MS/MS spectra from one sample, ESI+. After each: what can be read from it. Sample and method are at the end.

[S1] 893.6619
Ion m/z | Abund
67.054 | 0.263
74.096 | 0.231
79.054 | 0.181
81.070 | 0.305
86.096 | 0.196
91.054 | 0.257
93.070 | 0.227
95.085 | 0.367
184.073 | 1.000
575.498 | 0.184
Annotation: By mass alone: 95.085 C7H11+, 93.070 C7H9+, 91.054 C7H7+, 86.096 C5H12N+, 81.070 C6H9+, 79.054 C6H7+, 74.096 C4H12N+, 67.054 C5H7+. Possible markers: 91.054 (benzyl or tropylium). Collision energy 27.5.

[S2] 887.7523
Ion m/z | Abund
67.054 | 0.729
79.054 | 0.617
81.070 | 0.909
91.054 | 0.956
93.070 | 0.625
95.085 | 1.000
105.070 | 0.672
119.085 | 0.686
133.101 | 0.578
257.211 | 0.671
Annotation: By mass alone: 119.085 C9H11+, 105.070 C8H9+, 95.085 C7H11+, 93.070 C7H9+, 91.054 C7H7+, 81.070 C6H9+, 79.054 C6H7+, 67.054 C5H7+. Possible markers: 91.054 (benzyl or tropylium). Collision energy 27.5.

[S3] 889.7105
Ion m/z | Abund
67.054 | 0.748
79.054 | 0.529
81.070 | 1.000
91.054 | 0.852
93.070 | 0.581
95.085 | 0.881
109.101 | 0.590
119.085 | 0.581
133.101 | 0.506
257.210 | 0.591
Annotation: Tentative composition C57H94NO6+. Collision energy 27.5.

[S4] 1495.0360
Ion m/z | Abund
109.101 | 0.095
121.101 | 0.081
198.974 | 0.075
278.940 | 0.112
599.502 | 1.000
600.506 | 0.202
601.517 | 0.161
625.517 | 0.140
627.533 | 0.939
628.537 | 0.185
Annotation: Tentative composition C83H150NO17P2+. Much of the strong signal is not assigned to this ion. Collision energy 27.5.

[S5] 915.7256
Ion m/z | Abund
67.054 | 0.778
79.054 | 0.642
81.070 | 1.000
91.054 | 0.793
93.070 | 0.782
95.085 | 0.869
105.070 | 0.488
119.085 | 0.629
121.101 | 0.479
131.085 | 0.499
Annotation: Tentative composition C59H96NO6+. Collision energy 27.5.

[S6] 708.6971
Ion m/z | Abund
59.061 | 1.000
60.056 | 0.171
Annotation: By mass alone: 59.061 C2H7N2+. Tentative formulas, best first: C44H90N3O3+ 0.23. Collision energy 27.5.

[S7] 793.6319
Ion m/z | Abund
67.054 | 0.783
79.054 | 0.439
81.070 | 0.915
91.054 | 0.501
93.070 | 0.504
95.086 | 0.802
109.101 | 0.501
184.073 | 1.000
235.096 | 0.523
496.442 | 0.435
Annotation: By mass alone: 109.101 C8H13+, 95.086 C7H11+, 93.070 C7H9+, 91.054 C7H7+, 81.070 C6H9+, 79.054 C6H7+, 67.054 C5H7+. Possible markers: 91.054 (benzyl or tropylium). Collision energy 27.5.

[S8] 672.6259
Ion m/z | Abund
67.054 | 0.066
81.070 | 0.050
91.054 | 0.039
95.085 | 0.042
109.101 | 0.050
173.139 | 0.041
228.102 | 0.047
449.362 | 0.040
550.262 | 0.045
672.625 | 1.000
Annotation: Tentatively the lipid Cer 42:1;O2 (C42H83NO3, [M+Na]+). This ion alone may not settle the call. Confidence 0.55. Collision energy 27.5.

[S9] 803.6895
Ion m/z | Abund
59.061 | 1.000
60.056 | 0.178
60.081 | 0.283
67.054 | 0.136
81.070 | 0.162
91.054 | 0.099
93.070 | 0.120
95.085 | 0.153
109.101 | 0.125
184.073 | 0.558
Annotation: By mass alone: 109.101 C8H13+, 95.085 C7H11+, 93.070 C7H9+, 91.054 C7H7+, 81.070 C6H9+, 67.054 C5H7+, 60.081 C3H10N+, 59.061 C2H7N2+. Collision energy 27.5.

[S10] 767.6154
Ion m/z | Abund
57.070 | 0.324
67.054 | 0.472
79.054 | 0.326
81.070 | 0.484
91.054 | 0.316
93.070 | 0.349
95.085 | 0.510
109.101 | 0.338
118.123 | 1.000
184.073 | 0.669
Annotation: By mass alone: 118.123 C6H16NO+, 109.101 C8H13+, 95.085 C7H11+, 93.070 C7H9+, 81.070 C6H9+, 79.054 C6H7+, 67.054 C5H7+, 57.070 C4H9+. Collision energy 27.5.

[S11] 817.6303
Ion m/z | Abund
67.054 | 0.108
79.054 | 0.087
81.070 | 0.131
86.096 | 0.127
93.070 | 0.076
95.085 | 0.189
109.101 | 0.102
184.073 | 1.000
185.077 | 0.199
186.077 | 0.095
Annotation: By mass alone: 109.101 C8H13+, 95.085 C7H11+, 93.070 C7H9+, 86.096 C5H12N+, 81.070 C6H9+, 79.054 C6H7+, 67.054 C5H7+. Collision energy 27.5.

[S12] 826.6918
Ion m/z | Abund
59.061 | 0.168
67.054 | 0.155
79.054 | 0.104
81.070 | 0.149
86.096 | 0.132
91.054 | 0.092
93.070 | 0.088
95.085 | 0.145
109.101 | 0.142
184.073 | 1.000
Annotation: By mass alone: 109.101 C8H13+, 95.085 C7H11+, 91.054 C7H7+, 86.096 C5H12N+, 81.070 C6H9+, 79.054 C6H7+, 67.054 C5H7+, 59.061 C2H7N2+. Collision energy 27.5.

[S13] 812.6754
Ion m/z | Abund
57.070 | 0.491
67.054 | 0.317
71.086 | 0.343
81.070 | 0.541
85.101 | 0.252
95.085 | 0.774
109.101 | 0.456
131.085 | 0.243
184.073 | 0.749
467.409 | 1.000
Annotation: By mass alone: 131.085 C10H11+, 109.101 C8H13+, 95.085 C7H11+, 85.101 C6H13+, 81.070 C6H9+, 71.086 C5H11+, 67.054 C5H7+, 57.070 C4H9+. Collision energy 27.5.

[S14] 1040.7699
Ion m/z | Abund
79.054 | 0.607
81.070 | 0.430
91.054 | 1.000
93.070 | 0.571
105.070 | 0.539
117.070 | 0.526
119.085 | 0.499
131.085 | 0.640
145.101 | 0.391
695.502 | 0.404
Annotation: Peaks explained: 131.085 C10H11+, 91.054 C7H7+, 79.054 C6H7+. Tentative composition C69H102NO6+. Collision energy 27.5.

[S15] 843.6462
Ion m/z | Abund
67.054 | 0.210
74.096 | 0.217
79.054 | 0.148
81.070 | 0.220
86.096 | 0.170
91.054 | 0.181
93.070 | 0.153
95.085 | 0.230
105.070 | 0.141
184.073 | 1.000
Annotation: By mass alone: 95.085 C7H11+, 93.070 C7H9+, 91.054 C7H7+, 86.096 C5H12N+, 81.070 C6H9+, 79.054 C6H7+, 74.096 C4H12N+, 67.054 C5H7+. Possible markers: 91.054 (benzyl or tropylium). Collision energy 27.5.

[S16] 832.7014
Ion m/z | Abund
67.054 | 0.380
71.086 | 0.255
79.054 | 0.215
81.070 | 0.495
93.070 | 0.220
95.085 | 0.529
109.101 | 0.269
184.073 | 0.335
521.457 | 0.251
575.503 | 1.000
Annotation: By mass alone: 109.101 C8H13+, 95.085 C7H11+, 93.070 C7H9+, 81.070 C6H9+, 79.054 C6H7+, 71.086 C5H11+, 67.054 C5H7+. Collision energy 27.5.

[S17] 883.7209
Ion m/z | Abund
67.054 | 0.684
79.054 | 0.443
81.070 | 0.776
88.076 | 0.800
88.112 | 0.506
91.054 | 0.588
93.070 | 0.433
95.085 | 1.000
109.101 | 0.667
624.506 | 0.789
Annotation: By mass alone: 109.101 C8H13+, 95.085 C7H11+, 91.054 C7H7+, 88.112 C5H14N+, 88.076 C4H10NO+, 81.070 C6H9+, 79.054 C6H7+, 67.054 C5H7+. Possible markers: 91.054 (benzyl or tropylium). Collision energy 27.5.

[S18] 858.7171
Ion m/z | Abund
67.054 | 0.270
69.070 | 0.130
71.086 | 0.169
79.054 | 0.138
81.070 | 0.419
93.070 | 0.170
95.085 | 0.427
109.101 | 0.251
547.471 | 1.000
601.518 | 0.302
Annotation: Main product ions: 547.471 C35H63O4+, 95.085 C7H11+. Tentative composition C53H96NO7+. Confidence 0.58. Collision energy 27.5.

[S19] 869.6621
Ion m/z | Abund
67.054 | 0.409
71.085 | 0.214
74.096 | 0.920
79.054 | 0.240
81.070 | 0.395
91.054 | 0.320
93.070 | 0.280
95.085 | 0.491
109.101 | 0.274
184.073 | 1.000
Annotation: By mass alone: 109.101 C8H13+, 95.085 C7H11+, 93.070 C7H9+, 91.054 C7H7+, 81.070 C6H9+, 79.054 C6H7+, 74.096 C4H12N+, 67.054 C5H7+. Possible markers: 91.054 (benzyl or tropylium). Collision energy 27.5.

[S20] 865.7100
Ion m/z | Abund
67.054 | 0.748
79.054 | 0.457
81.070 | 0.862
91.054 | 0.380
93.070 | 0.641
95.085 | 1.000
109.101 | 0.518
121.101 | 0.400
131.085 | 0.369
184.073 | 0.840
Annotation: By mass alone: 131.085 C10H11+, 109.101 C8H13+, 95.085 C7H11+, 93.070 C7H9+, 91.054 C7H7+, 81.070 C6H9+, 79.054 C6H7+, 67.054 C5H7+. Possible markers: 91.054 (benzyl or tropylium). Collision energy 27.5.

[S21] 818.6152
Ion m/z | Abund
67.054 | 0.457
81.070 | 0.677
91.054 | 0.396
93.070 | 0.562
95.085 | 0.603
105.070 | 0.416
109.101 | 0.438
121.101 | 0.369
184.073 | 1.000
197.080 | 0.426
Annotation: By mass alone: 109.101 C8H13+, 105.070 C8H9+, 95.085 C7H11+, 93.070 C7H9+, 91.054 C7H7+, 81.070 C6H9+, 67.054 C5H7+. Possible markers: 91.054 (benzyl or tropylium). Collision energy 27.5.

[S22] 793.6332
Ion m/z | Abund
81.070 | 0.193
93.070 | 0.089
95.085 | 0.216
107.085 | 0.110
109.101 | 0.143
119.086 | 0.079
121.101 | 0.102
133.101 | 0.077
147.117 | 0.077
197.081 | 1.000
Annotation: Tentative composition C49H86NaO6+. Collision energy 27.5.

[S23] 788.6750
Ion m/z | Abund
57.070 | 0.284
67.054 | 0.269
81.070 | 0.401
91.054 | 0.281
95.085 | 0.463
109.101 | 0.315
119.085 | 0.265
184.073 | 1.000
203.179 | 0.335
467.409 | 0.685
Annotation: By mass alone: 119.085 C9H11+, 109.101 C8H13+, 95.085 C7H11+, 91.054 C7H7+, 81.070 C6H9+, 67.054 C5H7+, 57.070 C4H9+. Possible markers: 91.054 (benzyl or tropylium). Collision energy 27.5.

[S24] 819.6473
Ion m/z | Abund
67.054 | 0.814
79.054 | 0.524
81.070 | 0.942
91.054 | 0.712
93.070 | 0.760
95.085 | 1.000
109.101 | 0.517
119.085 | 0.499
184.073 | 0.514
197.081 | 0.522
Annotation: By mass alone: 119.085 C9H11+, 109.101 C8H13+, 95.085 C7H11+, 93.070 C7H9+, 91.054 C7H7+, 81.070 C6H9+, 79.054 C6H7+, 67.054 C5H7+. Possible markers: 91.054 (benzyl or tropylium). Collision energy 27.5.

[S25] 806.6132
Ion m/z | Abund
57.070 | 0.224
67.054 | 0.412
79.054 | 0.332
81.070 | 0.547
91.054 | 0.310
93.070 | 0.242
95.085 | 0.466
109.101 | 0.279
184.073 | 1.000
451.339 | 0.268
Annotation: By mass alone: 109.101 C8H13+, 95.085 C7H11+, 93.070 C7H9+, 91.054 C7H7+, 81.070 C6H9+, 79.054 C6H7+, 67.054 C5H7+, 57.070 C4H9+. Possible markers: 91.054 (benzyl or tropylium). Collision energy 27.5.

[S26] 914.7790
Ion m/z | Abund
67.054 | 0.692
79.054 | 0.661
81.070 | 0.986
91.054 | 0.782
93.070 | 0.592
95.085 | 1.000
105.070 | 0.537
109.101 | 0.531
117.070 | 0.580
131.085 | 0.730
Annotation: Likely formula C57H100O7 ([M+NH4]+, ion C57H104NO7+). A better scan would help confirm this. Confidence 0.74. Collision energy 27.5.

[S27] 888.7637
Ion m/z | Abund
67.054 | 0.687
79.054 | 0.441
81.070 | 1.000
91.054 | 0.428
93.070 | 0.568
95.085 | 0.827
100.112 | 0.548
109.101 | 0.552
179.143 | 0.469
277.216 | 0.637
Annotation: Fragments: 95.085 C7H11+, 81.070 C6H9+, 67.054 C5H7+. Tentative composition C55H102NO7+. Confidence 0.69. Collision energy 27.5.

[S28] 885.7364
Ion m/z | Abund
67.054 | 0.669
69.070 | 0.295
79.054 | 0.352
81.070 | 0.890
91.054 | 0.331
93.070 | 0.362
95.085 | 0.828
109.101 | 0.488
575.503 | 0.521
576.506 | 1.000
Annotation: By mass alone: 109.101 C8H13+, 95.085 C7H11+, 93.070 C7H9+, 91.054 C7H7+, 81.070 C6H9+, 79.054 C6H7+, 69.070 C5H9+, 67.054 C5H7+. Possible markers: 91.054 (benzyl or tropylium). Collision energy 27.5.

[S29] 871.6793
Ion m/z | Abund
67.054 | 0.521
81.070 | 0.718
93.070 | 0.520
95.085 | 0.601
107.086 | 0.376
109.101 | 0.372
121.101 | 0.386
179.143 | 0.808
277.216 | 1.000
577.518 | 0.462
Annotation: Tentative composition C55H92NaO6+. Collision energy 27.5.

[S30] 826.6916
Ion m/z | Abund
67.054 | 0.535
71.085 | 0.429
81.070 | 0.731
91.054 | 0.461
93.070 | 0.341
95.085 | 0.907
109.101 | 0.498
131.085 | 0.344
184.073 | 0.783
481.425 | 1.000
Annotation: By mass alone: 131.085 C10H11+, 109.101 C8H13+, 95.085 C7H11+, 93.070 C7H9+, 91.054 C7H7+, 81.070 C6H9+, 71.085 C5H11+, 67.054 C5H7+. Possible markers: 91.054 (benzyl or tropylium). Collision energy 27.5.

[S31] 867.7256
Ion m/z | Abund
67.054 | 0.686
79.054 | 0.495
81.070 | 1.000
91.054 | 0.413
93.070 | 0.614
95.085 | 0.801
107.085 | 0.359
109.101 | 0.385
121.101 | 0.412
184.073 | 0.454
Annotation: By mass alone: 109.101 C8H13+, 107.085 C8H11+, 95.085 C7H11+, 93.070 C7H9+, 91.054 C7H7+, 81.070 C6H9+, 79.054 C6H7+, 67.054 C5H7+. Possible markers: 91.054 (benzyl or tropylium). Collision energy 27.5.

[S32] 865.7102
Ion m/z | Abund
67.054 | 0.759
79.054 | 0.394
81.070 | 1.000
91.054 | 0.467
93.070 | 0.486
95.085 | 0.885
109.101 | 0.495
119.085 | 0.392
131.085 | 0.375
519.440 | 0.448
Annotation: Tentative composition C55H94NO6+. Collision energy 27.5.

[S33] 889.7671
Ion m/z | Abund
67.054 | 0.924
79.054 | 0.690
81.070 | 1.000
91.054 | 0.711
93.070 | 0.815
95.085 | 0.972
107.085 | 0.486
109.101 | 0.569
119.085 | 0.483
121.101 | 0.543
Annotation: By mass alone: 109.101 C8H13+, 107.085 C8H11+, 95.085 C7H11+, 93.070 C7H9+, 91.054 C7H7+, 81.070 C6H9+, 79.054 C6H7+, 67.054 C5H7+. Possible markers: 91.054 (benzyl or tropylium). Collision energy 27.5.

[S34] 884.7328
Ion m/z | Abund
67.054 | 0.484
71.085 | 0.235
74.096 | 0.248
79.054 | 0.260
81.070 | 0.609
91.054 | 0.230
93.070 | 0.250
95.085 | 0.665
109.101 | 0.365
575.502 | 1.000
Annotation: Tentative composition C55H98NO7+. This ion alone may not settle the call. Confidence 0.87. Collision energy 27.5.
